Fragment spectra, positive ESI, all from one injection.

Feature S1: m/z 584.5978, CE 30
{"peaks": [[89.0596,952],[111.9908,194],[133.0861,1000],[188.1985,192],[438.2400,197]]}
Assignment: Best ion formula, uncertain: C37H78NO3+. This scan alone may not settle the call. (p = 0.83). Eluted at 17.4 min.

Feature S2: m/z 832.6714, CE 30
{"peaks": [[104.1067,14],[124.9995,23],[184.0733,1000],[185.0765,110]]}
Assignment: Tentatively the lipid PC 39:1 (C47H92NO8P, [M+H]+). The selected precursor is its M+2 isotope peak. (p = 0.70) The spectrum may be mixed. Eluted at 17.5 min.

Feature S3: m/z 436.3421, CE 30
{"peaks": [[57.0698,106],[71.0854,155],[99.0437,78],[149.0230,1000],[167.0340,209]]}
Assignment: C26H46NO4+; most likely C26H42O4 as [M+NH4]+. No structure assigned. Class: Benzene and substituted derivatives. (p = 0.93). Eluted at 17.5 min.
Peaks:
- 57.0698: C4H9+
- 71.0854: C5H11+
- 99.0437: C5H7O2+
- 149.0230: C8H5O3+
- 167.0340: C8H7O4+
Possible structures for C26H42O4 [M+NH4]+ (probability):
- Dinonyl phthalate, CCCCCCCCCOC(=O)c1ccccc1C(=O)OCCCCCCCCC: 0.11
- Octyl decyl phthalate, CCCCCCCCCCOC(=O)c1ccccc1C(=O)OCCCCCCCC: 0.05
- 1-O-heptyl 2-O-undecyl benzene-1,2-dicarboxylate, CCCCCCCCCCCOC(=O)c1ccccc1C(=O)OCCCCCCC: 0.04
- bis(2-ethylheptyl) benzene-1,2-dicarboxylate, CCCCCC(CC)COC(=O)c1ccccc1C(=O)OCC(CC)CCCCC: 0.03
- not listed: 0.77

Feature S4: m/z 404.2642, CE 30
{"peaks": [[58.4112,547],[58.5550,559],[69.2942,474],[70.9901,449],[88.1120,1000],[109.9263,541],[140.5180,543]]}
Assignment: Best ion formula, uncertain: C20H38NO7+. This ion alone may not settle the call. Some main peaks are unassigned, so the spectrum may be mixed. Eluted at 17.4 min.

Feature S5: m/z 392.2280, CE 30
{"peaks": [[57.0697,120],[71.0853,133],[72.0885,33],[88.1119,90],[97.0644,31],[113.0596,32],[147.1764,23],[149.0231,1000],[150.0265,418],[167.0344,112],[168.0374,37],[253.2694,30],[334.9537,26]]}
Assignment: Best ion formula, uncertain: C18H34NO8+. The call may need more than this one scan. (p = 0.71) The spectrum may be mixed. Eluted at 17.5 min.
Peaks:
- 57.0697: C4H9+
- 71.0853: C5H11+
- 149.0231: C8H5O3+
- 167.0344: C8H7O4+

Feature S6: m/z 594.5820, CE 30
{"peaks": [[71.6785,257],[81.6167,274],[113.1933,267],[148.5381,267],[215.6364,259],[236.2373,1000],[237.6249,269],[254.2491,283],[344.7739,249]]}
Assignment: Composition C38H76NO3+; not identified further. Some main peaks are unassigned, so the spectrum may be mixed. The spectrum may be mixed. Eluted at 17.5 min.

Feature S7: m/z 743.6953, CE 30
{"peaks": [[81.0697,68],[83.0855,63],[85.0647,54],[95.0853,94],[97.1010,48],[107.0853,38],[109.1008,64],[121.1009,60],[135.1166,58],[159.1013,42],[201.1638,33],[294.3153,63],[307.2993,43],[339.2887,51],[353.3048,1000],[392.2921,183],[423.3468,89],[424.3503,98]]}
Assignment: By mass alone: 135.1166 C10H15+, 121.1009 C9H13+, 109.1008 C8H13+, 95.0853 C7H11+, 85.0647 C5H9O+, 83.0855 C6H11+, 81.0697 C6H9+. The spectrum may be mixed. Eluted at 17.4 min.

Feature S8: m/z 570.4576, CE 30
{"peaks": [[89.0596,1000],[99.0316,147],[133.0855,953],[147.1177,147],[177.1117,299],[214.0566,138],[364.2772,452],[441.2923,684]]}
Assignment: C29H64NO9+; most likely C29H60O9 as [M+NH4]+. No structure assigned. Class: Organooxygen compounds. This scan alone may not settle the call. (p = 0.86) The spectrum may be mixed. Eluted at 17.4 min.
Peaks:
- 89.0596: C4H9O2+
- 133.0855: C6H13O3+
- 177.1117: C8H17O4+
Possible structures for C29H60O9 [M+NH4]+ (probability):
- CCCCCCCCCCCCCOCCOCCOCCOCCOCCOCCOCCOCCO: 0.29
- CC(C)CCCCCCCCCCOCCOCCOCCOCCOCCOCCOCCOCCO: 0.04
- CCCCCCCCCCCCOCC(C)OCCOCCOCCOCCOCCOCCOCCO: 0.03
- not listed: 0.64

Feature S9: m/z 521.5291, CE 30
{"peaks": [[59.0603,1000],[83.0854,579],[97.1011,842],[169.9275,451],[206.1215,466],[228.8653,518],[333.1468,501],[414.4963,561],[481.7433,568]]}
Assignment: Best ion formula, uncertain: C35H69O2+. This ion alone may not settle the call. Some main peaks are unassigned, so the spectrum may be mixed. The spectrum may be mixed. Eluted at 17.5 min.

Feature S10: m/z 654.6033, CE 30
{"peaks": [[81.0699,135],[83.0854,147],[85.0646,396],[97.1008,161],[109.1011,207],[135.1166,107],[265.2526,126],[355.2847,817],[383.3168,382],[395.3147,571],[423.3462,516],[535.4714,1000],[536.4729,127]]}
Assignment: By mass alone: 135.1166 C10H15+, 109.1011 C8H13+, 97.1008 C7H13+, 85.0646 C5H9O+, 83.0854 C6H11+, 81.0699 C6H9+. The spectrum may be mixed. Eluted at 17.4 min.

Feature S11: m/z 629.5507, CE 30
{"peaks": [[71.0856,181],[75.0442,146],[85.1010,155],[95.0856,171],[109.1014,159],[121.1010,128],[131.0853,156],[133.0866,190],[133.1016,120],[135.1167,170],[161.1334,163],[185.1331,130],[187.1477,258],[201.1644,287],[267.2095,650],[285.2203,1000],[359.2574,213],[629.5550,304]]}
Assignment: Best ion formula, uncertain: C41H73O4+. This ion alone may not settle the call. (p = 0.67). Eluted at 17.4 min.
Peaks:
- 71.0856: C5H11+
- 75.0442: C3H7O2+
- 85.1010: C6H13+
- 95.0856: C7H11+
- 109.1014: C8H13+
- 121.1010: C9H13+
- 131.0853: C10H11+
- 133.1016: C10H13+
- 135.1167: C10H15+
- 187.1477: C14H19+
- 267.2095: C20H27+
- 285.2203: C20H29O+
- 359.2574: C23H35O3+
- 629.5550: C41H73O4+ (precursor)

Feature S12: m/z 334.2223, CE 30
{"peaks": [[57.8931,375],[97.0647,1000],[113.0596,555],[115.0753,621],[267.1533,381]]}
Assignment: Best ion formula, uncertain: C16H32NO6+. (p = 0.77) The spectrum may be mixed. Eluted at 17.5 min.
Peaks:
- 97.0647: C6H9O+
- 113.0596: C6H9O2+
- 115.0753: C6H11O2+

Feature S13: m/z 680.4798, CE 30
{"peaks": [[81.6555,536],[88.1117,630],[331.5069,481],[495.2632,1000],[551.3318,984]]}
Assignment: Best ion formula, uncertain: C42H67NO4P+. Eluted at 17.4 min.

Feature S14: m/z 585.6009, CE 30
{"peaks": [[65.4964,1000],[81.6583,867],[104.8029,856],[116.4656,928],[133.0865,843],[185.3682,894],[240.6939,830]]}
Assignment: Best ion formula, uncertain: C37H78NO3+. The selected precursor is its M+1 isotope peak. Eluted at 17.5 min.

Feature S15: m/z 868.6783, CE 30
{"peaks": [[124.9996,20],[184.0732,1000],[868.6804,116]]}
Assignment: Best ion formula, uncertain: C48H96NNaO8P+. This ion alone may not settle the call. (p = 0.78). Eluted at 17.5 min.

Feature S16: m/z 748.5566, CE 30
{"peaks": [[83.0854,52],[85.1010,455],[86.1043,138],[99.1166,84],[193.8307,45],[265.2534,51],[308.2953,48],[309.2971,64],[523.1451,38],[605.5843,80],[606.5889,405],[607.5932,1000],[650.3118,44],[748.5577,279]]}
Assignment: By mass alone: 99.1166 C7H15+, 85.1010 C6H13+, 83.0854 C6H11+. The spectrum may be mixed. Eluted at 17.4 min.

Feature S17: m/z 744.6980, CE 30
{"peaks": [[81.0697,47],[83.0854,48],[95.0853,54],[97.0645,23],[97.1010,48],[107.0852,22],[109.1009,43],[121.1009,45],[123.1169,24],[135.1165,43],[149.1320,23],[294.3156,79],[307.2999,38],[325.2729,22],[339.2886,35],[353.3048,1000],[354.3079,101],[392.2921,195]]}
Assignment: By mass alone: 95.0853 C7H11+. Ranked ion formulas (unconfirmed): C47H90N3O3+ 0.32. The spectrum may be mixed. Eluted at 17.4 min.

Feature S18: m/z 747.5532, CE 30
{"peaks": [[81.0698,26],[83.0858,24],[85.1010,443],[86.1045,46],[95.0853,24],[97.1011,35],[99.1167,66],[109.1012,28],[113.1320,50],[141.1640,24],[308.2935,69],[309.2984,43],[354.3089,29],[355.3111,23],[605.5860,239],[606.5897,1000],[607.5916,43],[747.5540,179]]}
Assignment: Best ion formula, uncertain: C46H76NaO6+. This ion alone may not settle the call. Some main peaks are unassigned, so the spectrum may be mixed. The spectrum may be mixed. Eluted at 17.4 min.

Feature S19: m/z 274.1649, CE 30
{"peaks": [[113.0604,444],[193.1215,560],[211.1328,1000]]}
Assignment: Best ion formula, uncertain: C13H24NO5+. (p = 0.52) The spectrum may be mixed. Eluted at 17.5 min.
Peaks:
- 113.0604: C6H9O2+
- 193.1215: C12H17O2+ loss of CH7NO3
- 211.1328: C12H19O3+ loss of CH5NO2
Possible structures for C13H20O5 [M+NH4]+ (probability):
- CC12CCCC(OC=O)C1(O)CC(C(=O)O)CC2: 0.16
- not listed: 0.84

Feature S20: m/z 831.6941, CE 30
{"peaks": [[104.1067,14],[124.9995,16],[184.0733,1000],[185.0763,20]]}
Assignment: C47H96N2O7P+; most likely C47H95N2O7P as [M+H]+. No structure assigned. (p = 0.85). Eluted at 17.4 min.
Peaks:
- 184.0733: C5H15NO4P+

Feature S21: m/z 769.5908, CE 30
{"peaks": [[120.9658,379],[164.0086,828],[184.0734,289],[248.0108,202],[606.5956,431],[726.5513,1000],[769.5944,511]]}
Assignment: Probably PE O-37:1, C42H84NO7P, as [M+Na]+. The selected precursor is its M+1 isotope peak. (p = 0.82) The spectrum may be mixed. Eluted at 17.5 min.

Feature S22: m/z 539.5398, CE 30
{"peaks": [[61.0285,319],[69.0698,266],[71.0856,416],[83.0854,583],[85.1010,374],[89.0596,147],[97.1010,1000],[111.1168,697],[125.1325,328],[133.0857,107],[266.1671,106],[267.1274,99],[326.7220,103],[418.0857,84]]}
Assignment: C35H71O3+; most likely C35H70O3 as [M+H]+. No structure assigned. (p = 0.74). Eluted at 17.4 min.
Peaks:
- 61.0285: C2H5O2+
- 69.0698: C5H9+
- 71.0856: C5H11+
- 83.0854: C6H11+
- 85.1010: C6H13+
- 97.1010: C7H13+
- 111.1168: C8H15+
- 125.1325: C9H17+
Possible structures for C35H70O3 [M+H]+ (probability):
- CC(=O)OCCCCCCCCCCCCCCCCCCCCCCCCCCCCCCCCCO (in silico): 0.15
- not listed: 0.85

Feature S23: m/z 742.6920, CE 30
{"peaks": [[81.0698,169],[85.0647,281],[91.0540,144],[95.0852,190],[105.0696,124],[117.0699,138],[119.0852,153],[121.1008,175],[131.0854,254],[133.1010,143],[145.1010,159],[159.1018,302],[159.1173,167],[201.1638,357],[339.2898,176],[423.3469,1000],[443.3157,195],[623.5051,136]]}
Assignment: By mass alone: 145.1010 C11H13+, 133.1010 C10H13+, 131.0854 C10H11+, 121.1008 C9H13+, 119.0852 C9H11+, 117.0699 C9H9+, 105.0696 C8H9+, 95.0852 C7H11+, 91.0540 C7H7+, 85.0647 C5H9O+, 81.0698 C6H9+. The spectrum may be mixed. Eluted at 17.4 min.

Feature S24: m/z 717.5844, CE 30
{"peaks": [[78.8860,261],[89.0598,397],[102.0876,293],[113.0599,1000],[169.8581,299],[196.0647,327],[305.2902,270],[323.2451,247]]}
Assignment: Best ion formula, uncertain: C44H78NO6+. The selected precursor is its M+1 isotope peak. (p = 0.85). Eluted at 17.5 min.

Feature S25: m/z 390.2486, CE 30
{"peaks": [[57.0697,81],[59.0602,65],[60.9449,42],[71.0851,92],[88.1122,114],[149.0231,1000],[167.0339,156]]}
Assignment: By mass alone: 88.1122 C5H14N+, 71.0851 C5H11+, 59.0602 C2H7N2+, 57.0697 C4H9+. Eluted at 17.4 min.

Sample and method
Source: Caenorhabditis elegans
MS platform: Thermo Orbitrap ID-X Tribrid
Run details: material: whole worms (day 1 adults); medium: NGM plates with OP50, 51 mM NaCl; time: day 1 adult; method: positive mode lipidomics, C18; genotype: wild type; chromatography: Reversed phase; Thermo Accucore Vanquish C18+ UHPLC (100 x 2.1mm, 1.5um)
Data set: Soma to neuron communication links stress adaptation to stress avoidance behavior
